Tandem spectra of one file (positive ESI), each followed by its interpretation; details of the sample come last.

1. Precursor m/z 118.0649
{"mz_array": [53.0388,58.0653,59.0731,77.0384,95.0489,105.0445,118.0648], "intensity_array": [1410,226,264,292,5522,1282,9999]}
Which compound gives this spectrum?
Ion formula probably C8H8N+. Retention time: 7.2 min.

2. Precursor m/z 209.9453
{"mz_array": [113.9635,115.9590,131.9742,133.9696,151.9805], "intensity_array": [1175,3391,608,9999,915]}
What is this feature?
Likely inorganic or metal-containing ion. Retention time: 7.2 min.

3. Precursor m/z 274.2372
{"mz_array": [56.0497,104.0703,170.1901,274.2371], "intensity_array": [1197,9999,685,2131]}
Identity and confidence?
Ion formula probably C15H32NO3+. Retention time: 7.2 min.
Fragment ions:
  274.2371 precursor
  170.1901 C11H24N+
  104.0703 C4H10NO2+
  56.0497 C3H6N+

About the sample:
Species: Staphylococcus aureus
Mass spectrometer: Q Exactive Plus
Material: purified lipoprotein Lpl1 tryptic digest
Extract: trypsin digest in MeOH/H2O 1:1
Strain: SA113
Study: Staphylococcus aureus lipopeptides
Keywords: Staphylococcus aureus, lipopeptides, septic arthritis
